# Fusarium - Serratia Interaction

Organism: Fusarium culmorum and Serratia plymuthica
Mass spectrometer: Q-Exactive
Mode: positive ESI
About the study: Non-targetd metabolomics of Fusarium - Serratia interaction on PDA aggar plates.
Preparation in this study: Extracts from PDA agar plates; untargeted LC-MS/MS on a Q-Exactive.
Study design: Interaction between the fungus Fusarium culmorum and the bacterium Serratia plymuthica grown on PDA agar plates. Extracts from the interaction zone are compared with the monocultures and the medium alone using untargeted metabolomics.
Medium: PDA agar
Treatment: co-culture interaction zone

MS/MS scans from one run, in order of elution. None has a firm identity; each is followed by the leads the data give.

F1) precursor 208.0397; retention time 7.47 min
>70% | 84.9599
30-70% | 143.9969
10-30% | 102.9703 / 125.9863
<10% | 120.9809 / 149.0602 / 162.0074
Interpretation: Likely calcium adduct ion: CaC7H10N3O2+.

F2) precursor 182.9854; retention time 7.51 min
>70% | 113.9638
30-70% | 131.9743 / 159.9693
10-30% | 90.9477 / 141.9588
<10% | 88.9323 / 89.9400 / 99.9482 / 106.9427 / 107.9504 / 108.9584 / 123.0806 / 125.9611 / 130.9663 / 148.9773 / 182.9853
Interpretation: Likely inorganic or metal-containing ion.

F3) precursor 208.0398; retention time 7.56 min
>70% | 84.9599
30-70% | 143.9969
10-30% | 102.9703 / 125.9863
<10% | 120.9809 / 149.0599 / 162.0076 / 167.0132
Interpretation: Likely calcium adduct ion: CaC7H10N3O2+.

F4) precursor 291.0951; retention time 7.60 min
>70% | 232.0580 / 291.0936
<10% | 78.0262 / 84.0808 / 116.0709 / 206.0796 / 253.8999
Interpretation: Best ion formula, uncertain: C12H16N2NaO5+.
Peak formulas, by exact mass: m/z 116.0709 C5H10NO2+ (loss of C7H6NNaO3); m/z 206.0796 C9H13NNaO3+ (loss of C3H3NO2); m/z 232.0580 C10H11NNaO4+ (loss of C2H5NO); m/z 291.0936 precursor

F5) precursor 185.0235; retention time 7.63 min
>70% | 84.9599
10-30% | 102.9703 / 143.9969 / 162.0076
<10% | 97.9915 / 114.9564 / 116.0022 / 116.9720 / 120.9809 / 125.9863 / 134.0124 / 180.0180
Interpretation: Likely calcium adduct ion: CaC5H9N2O3+.

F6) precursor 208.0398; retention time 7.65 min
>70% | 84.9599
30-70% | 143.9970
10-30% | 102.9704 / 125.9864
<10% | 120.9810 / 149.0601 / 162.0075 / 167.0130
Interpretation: Likely calcium adduct ion: CaC7H10N3O2+.

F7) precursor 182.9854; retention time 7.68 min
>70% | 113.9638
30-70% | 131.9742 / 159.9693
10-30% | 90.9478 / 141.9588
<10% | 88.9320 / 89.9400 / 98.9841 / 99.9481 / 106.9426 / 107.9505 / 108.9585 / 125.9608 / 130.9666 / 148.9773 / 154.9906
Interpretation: Likely inorganic or metal-containing ion.

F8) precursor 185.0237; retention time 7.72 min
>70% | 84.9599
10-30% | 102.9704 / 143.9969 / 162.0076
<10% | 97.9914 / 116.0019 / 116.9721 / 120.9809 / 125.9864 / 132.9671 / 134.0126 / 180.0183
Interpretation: Likely calcium adduct ion: CaC5H9N2O3+.

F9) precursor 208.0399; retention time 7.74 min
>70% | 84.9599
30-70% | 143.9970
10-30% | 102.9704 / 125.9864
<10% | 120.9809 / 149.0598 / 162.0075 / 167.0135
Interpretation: Likely calcium adduct ion: CaC7H10N3O2+.

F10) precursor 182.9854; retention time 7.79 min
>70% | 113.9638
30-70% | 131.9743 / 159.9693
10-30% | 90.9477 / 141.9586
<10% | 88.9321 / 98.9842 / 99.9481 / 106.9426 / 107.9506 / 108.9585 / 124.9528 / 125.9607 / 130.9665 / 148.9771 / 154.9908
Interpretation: Likely inorganic or metal-containing ion.

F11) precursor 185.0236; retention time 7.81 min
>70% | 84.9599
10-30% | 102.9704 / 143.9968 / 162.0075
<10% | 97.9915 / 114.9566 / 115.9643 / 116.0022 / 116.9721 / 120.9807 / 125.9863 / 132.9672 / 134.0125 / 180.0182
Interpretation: Likely calcium adduct ion: CaC5H9N2O3+.

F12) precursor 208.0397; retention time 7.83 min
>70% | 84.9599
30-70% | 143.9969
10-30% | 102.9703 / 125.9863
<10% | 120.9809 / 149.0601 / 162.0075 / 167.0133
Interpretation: Likely calcium adduct ion: CaC7H10N3O2+.

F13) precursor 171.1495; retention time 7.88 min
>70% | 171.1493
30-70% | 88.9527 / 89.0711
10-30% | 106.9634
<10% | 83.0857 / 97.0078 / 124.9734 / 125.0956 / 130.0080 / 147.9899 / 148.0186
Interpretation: Best ion formula, uncertain: C9H19N2O+. A better scan would help confirm this.

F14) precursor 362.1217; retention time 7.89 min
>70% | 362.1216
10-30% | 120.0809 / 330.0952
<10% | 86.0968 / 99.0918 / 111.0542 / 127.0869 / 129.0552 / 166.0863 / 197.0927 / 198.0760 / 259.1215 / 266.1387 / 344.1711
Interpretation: Precursor loses CH4O to 330.0952. Small ions: 127.0869 C6H11N2O+, 120.0809 C8H10N+. Often a marker: 120.0809 (phenylalanine immonium); isomers are possible. Formula candidates: C14H16N7O5+ (86% of fragment height).

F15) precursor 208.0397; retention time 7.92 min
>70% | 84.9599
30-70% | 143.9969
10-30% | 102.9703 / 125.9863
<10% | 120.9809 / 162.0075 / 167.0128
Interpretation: Likely calcium adduct ion: CaC7H10N3O2+.

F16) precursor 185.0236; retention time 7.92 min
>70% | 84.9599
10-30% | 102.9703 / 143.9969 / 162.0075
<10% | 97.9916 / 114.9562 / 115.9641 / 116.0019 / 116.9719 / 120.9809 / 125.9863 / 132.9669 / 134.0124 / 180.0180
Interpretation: Likely calcium adduct ion: CaC5H9N2O3+.

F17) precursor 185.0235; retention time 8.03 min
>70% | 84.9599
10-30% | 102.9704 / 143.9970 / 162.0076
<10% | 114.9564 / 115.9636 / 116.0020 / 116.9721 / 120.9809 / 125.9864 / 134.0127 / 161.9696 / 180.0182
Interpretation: Likely calcium adduct ion: CaC5H9N2O3+.

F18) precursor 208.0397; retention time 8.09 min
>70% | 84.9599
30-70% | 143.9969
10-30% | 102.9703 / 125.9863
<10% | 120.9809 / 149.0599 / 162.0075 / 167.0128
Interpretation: Likely calcium adduct ion: CaC7H10N3O2+.

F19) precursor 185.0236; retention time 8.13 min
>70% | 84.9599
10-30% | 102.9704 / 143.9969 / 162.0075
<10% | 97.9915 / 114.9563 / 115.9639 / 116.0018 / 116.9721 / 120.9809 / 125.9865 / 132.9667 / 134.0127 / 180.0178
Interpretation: Likely calcium adduct ion: CaC5H9N2O3+.

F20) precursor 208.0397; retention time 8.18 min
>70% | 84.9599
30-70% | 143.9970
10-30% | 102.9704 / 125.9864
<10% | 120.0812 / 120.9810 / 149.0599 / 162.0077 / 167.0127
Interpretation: Likely calcium adduct ion: CaC7H10N3O2+.

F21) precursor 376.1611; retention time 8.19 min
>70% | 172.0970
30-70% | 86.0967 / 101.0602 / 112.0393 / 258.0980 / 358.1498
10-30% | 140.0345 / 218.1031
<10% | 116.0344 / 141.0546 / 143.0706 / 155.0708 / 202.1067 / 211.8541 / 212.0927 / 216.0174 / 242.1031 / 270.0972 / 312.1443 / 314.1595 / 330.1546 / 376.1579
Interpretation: Best ion formula, uncertain: C16H26NO9+.
Peak formulas, by exact mass: m/z 86.0967 C5H12N+; m/z 101.0602 C5H9O2+; m/z 112.0393 C5H6NO2+; m/z 116.0344 C4H6NO3+; m/z 140.0345 C6H6NO3+; m/z 141.0546 C7H9O3+; m/z 143.0706 C7H11O3+; m/z 155.0708 C8H11O3+; m/z 172.0970 C8H14NO3+; m/z 202.1067 C9H16NO4+ (loss of C7H10O5); m/z 212.0927 C10H14NO4+ (loss of C6H12O5); m/z 218.1031 C9H16NO5+ (loss of C7H10O4); m/z 242.1031 C11H16NO5+ (loss of C5H10O4); m/z 258.0980 C11H16NO6+ (loss of C5H10O3); m/z 270.0972 C12H16NO6+ (loss of C4H10O3); m/z 312.1443 C15H22NO6+ (loss of CH2O2 + H2O); m/z 314.1595 C15H24NO6+ (loss of CH2O3); m/z 330.1546 C15H24NO7+ (loss of CH2O2); m/z 358.1498 C16H24NO8+ (loss of H2O); m/z 376.1579 precursor

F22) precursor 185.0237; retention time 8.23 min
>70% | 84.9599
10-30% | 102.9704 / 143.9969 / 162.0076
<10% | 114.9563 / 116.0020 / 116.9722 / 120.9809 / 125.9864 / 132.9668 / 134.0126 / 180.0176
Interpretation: Likely calcium adduct ion: CaC5H9N2O3+.
